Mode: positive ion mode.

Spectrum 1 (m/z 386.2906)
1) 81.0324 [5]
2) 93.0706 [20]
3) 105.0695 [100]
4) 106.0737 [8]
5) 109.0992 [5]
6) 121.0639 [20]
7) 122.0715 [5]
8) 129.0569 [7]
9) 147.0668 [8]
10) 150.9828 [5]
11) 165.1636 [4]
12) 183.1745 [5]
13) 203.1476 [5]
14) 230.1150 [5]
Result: Best ion formula, uncertain: C21H40NO5+. Retention time: 4.0 min.
Peak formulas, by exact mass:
183.1745 C12H23O+
165.1636 C12H21+
121.0639 C8H9O+
105.0695 C8H9+
93.0706 C7H9+

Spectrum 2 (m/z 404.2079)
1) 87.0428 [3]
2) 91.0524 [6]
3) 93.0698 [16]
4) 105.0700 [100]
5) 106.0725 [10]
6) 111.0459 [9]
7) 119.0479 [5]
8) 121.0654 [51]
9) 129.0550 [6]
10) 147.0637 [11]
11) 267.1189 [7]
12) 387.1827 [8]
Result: Ion C23H26N5O2+, likely [M+H]+ of C23H25N5O2; structure open. This scan alone may not settle the call. Retention time: 4.0 min.
Peak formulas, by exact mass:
387.1827 C23H23N4O2+ (loss of NH3)
121.0654 C8H9O+
105.0700 C8H9+
93.0698 C7H9+

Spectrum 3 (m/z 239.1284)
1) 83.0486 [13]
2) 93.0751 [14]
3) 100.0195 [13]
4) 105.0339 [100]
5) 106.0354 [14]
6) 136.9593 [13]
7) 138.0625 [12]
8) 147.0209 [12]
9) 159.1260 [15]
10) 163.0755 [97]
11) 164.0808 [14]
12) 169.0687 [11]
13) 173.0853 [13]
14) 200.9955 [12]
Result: Ion C13H19O4+, likely [M+H]+ of C13H18O4; structure open. Class: Benzene and substituted derivatives. Retention time: 4.0 min.
Peak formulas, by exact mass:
163.0755 C10H11O2+ (loss of C3H8O2)
105.0339 C7H5O+
83.0486 C5H7O+
Ranked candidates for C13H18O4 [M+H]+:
1-(2-hydroxypropoxy)propan-2-yl benzoate, CC(O)COCC(C)OC(=O)c1ccccc1, p=31%
1-(1-hydroxypropan-2-yloxy)propan-2-yl benzoate, CC(CO)OCC(C)OC(=O)c1ccccc1, p=3%
other, p=66%

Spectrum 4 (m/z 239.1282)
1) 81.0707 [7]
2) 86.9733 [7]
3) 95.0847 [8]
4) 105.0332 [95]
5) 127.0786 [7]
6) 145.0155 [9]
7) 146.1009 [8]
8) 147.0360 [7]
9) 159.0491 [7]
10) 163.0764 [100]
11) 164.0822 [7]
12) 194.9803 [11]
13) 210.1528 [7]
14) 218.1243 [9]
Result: The ion is C13H19O4+. This scan alone may not settle the call. Retention time: 4.0 min.

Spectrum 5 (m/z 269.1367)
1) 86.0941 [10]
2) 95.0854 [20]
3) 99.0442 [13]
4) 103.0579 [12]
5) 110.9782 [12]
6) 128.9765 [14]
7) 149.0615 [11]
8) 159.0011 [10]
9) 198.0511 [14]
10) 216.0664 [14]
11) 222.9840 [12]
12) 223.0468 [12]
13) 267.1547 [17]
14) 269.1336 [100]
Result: Fragments with one fitting formula: 99.0442 C5H7O2+, 95.0854 C7H11+. Retention time: 4.0 min.

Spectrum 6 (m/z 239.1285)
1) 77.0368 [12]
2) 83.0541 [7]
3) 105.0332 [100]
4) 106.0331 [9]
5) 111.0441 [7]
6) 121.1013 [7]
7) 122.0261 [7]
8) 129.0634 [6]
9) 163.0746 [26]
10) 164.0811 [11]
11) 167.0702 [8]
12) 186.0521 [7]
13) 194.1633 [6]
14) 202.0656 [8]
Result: Best ion formula, uncertain: C13H19O4+. Class: Benzene and substituted derivatives. Retention time: 4.0 min.
Peak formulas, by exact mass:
167.0702 C9H11O3+ (loss of C4H8O)
163.0746 C10H11O2+ (loss of C3H8O2)
121.1013 C9H13+
111.0441 C6H7O2+
105.0332 C7H5O+

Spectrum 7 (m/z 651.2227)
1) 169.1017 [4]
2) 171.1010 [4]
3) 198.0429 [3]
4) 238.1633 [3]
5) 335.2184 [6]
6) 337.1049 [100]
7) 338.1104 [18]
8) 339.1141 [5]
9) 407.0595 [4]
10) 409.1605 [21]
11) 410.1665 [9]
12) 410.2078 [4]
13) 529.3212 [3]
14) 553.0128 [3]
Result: Best ion formula, uncertain: C36H36NaO10+. This scan alone may not settle the call. Retention time: 4.0 min.
Peak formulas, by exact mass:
337.1049 C18H18NaO5+

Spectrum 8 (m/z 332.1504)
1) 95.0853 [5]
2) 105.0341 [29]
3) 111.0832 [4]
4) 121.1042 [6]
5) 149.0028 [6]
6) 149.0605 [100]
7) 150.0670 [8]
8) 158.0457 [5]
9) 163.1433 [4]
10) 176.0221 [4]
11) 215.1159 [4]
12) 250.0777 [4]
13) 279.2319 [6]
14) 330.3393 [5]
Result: The ion is C18H22NO5+. This scan alone may not settle the call. Retention time: 4.0 min.
Peak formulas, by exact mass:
158.0457 C6H8NO4+
149.0605 C9H9O2+
105.0341 C7H5O+
95.0853 C7H11+

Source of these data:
Sample origin: Homo sapiens
Mass spectrometer: maXis
Sample: recent antibiotic use: <6 months; material: stool; extract: ethanol extraction
Study: CMI - UVA Fecal Metabolomics 10.11.2018
Keywords: CMI, GNPS, Fecal, Metabolomics
